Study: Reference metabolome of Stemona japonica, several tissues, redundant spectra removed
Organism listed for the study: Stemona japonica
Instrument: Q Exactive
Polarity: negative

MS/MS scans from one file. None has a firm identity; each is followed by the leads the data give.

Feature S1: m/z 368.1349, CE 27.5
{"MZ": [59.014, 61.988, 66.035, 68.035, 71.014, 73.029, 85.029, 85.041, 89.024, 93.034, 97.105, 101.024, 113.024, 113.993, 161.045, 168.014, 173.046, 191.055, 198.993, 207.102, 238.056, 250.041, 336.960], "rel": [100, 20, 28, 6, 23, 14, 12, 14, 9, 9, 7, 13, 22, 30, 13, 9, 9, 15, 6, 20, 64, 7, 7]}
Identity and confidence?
Best ion formula, uncertain: C17H22NO8-. (p = 0.81).
Assigned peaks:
238.056 C7H12NO8- (C10H10 lost)
207.102 C12H15O3- (C5H7NO5 lost)
191.055 C7H11O6- (C10H11NO2 lost)
173.046 C7H9O5- (C10H13NO3 lost)
161.045 C6H9O5-
113.024 C5H5O3-
101.024 C4H5O3-
93.034 C6H5O-
89.024 C3H5O3-
85.029 C4H5O2-
73.029 C3H5O2-
71.014 C3H3O2-
66.035 C4H4N-
59.014 C2H3O2-

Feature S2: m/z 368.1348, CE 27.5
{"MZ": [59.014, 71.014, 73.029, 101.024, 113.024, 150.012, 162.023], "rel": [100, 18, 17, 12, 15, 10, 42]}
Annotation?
Best ion formula, uncertain: C17H22NO8-. (p = 0.84).
Assigned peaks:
113.024 C5H5O3-
101.024 C4H5O3-
73.029 C3H5O2-
71.014 C3H3O2-
59.014 C2H3O2-

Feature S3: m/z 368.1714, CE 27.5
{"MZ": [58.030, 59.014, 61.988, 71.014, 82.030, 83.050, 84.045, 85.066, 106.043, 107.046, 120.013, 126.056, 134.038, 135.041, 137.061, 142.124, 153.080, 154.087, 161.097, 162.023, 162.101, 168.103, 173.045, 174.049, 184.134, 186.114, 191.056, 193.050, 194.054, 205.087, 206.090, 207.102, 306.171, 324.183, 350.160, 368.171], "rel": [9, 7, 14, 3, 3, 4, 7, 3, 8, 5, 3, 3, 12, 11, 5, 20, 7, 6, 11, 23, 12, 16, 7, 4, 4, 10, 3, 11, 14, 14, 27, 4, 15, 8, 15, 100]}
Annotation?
Best ion formula, uncertain: C18H26NO7-. (p = 0.77).
Assigned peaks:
368.171 precursor
350.160 C18H24NO6- (H2O lost)
306.171 C17H24NO4- (CH2O3 lost)
207.102 C12H15O3- (C6H11NO4 lost)
205.087 C12H13O3- (C6H13NO4 lost)
193.050 C10H9O4- (C8H17NO3 lost)
191.056 C7H11O6- (C11H15NO lost)
186.114 C9H16NO3- (C9H10O4 lost)
184.134 C10H18NO2- (C8H8O5 lost)
173.045 C7H9O5- (C11H17NO2 lost)
168.103 C9H14NO2-
161.097 C11H13O-
154.087 C8H12NO2-
153.080 C8H11NO2-•
142.124 C8H16NO-
137.061 C8H9O2-
134.038 C8H6O2-•
126.056 C6H8NO2-
106.043 C7H6O-•
85.066 C5H9O-
84.045 C4H6NO-
83.050 C5H7O-
82.030 C4H4NO-
71.014 C3H3O2-
59.014 C2H3O2-
58.030 C2H4NO-

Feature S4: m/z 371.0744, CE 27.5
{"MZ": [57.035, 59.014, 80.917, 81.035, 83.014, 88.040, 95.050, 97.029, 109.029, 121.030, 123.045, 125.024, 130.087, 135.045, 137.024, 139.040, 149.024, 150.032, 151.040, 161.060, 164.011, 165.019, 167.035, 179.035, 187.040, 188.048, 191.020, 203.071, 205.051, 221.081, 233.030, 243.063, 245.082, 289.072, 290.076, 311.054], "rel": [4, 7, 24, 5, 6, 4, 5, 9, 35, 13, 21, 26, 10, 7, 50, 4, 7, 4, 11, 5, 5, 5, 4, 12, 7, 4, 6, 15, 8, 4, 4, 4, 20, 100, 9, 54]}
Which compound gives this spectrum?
Precursor loses C2H4O2 to 311.054. By mass alone: 130.087 C6H12NO2-, 125.024 C6H5O3-, 123.045 C7H7O2-, 109.029 C6H5O2-, 97.029 C5H5O2-, 83.014 C4H3O2-, 81.035 C5H5O-, 59.014 C2H3O2-. Formula: undetermined. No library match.

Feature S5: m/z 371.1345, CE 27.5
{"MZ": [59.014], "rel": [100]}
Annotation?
Likely formula C17H24O9 ([M-H]-, ion C17H23O9-). (p = 0.85).
Assigned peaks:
59.014 C2H3O2-

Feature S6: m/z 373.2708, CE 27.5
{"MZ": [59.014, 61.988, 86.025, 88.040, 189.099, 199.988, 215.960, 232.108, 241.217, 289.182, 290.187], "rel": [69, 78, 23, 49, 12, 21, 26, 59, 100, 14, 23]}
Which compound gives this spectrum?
Best ion formula, uncertain: C19H37N2O5-. (p = 0.78).
Assigned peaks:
241.217 C15H29O2- (C4H8N2O3 lost)
88.040 C3H6NO2-
86.025 C3H4NO2-
59.014 C2H3O2-

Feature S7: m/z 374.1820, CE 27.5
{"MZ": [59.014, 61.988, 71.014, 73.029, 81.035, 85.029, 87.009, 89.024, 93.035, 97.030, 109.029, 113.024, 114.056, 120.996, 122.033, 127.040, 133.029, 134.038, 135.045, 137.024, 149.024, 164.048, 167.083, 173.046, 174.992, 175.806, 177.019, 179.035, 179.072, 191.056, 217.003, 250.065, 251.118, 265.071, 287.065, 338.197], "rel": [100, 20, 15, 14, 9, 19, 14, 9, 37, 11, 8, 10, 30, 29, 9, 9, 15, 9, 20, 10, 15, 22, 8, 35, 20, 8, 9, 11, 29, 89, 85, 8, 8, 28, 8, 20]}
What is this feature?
Best ion formula, uncertain: C17H28NO8-. (p = 0.84).
Assigned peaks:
191.056 C7H11O6- (C10H17NO2 lost)
179.072 C10H11O3- (C7H17NO5 lost)
179.035 C9H7O4- (C8H21NO4 lost)
177.019 C9H5O4- (C8H23NO4 lost)
173.046 C7H9O5-
164.048 C9H8O3-•
149.024 C8H5O3-
137.024 C7H5O3-
135.045 C8H7O2-
133.029 C8H5O2-
127.040 C6H7O3-
114.056 C5H8NO2-
113.024 C5H5O3-
109.029 C6H5O2-
97.030 C5H5O2-
93.035 C6H5O-
89.024 C3H5O3-
87.009 C3H3O3-
85.029 C4H5O2-
81.035 C5H5O-
73.029 C3H5O2-
71.014 C3H3O2-
59.014 C2H3O2-

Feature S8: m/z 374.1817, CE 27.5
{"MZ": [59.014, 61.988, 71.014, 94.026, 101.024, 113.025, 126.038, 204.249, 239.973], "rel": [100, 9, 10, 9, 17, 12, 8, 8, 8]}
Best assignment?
Best ion formula, uncertain: C17H28NO8-. (p = 0.83).
Assigned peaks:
113.025 C5H5O3-
101.024 C4H5O3-
71.014 C3H3O2-
59.014 C2H3O2-
